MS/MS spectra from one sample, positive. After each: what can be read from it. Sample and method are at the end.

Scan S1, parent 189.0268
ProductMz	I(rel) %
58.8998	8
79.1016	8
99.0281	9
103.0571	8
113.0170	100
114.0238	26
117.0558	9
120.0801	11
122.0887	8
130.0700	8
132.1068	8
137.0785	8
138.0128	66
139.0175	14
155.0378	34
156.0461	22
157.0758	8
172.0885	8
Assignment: Ion formula probably C5H9N4S2+. (p = 0.54). Elutes at 0.8 min.
Ranked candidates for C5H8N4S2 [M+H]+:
  0.40 2-[4-(sulfanylmethyl)-1,3-thiazol-2-yl]guanidine, NC(N)=Nc1nc(CS)cs1
  0.60 none of these
Assigned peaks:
  155.0378 C5H7N4S+ (H2S lost)
  138.0128 C5H4N3S+ (H5NS lost)
  113.0170 C4H5N2S+ (CH4N2S lost)

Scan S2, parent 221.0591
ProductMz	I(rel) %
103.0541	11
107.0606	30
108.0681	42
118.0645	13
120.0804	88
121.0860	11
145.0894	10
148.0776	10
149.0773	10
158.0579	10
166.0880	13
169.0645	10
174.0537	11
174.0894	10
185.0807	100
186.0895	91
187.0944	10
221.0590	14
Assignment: Ion formula probably C10H10ClN4+. (p = 0.74). Elutes at 0.8 min.
Ranked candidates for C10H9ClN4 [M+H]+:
  0.11 4-N-(6-chloropyridazin-3-yl)benzene-1,4-diamine, Nc1ccc(Nc2ccc(Cl)nn2)cc1
  0.05 Nc1ccc(Nc2nccc(Cl)n2)cc1 (in silico)
  0.84 none of these
Assigned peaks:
  221.0590 C10H10ClN4+ precursor
  185.0807 C10H9N4+ (HCl lost)
  120.0804 C8H10N+
  118.0645 C8H8N+
  107.0606 C6H7N2+
  103.0541 C8H7+

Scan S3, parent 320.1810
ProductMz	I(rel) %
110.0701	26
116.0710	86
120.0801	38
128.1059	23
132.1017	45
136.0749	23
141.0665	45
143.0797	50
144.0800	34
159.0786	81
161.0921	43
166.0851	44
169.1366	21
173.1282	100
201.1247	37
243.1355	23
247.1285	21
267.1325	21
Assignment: Ion formula probably C13H26N3O6+. This spectrum alone may not be enough to confirm it. (p = 0.59). Elutes at 0.9 min.
Assigned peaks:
  267.1325 C13H19N2O4+ (2 H2O + NH3 lost)
  247.1285 C10H19N2O5+ (C3H7NO lost)
  243.1355 C11H19N2O4+ (C2H7NO2 lost)
  201.1247 C9H17N2O3+
  173.1282 C8H17N2O2+
  166.0851 C9H12NO2+
  161.0921 C6H13N2O3+
  144.0800 C10H10N+
  143.0797 C6H11N2O2+
  141.0665 C6H9N2O2+
  136.0749 C8H10NO+
  132.1017 C6H14NO2+
  128.1059 C7H14NO+
  120.0801 C8H10N+
  116.0710 C5H10NO2+
  110.0701 C5H8N3+

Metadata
Organisms in the study include: Homo sapiens, Rattus norvegicus
Acquired on: maXis
Preparation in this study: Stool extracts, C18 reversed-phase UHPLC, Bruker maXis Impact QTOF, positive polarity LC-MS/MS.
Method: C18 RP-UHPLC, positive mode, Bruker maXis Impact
Material: stool
Project: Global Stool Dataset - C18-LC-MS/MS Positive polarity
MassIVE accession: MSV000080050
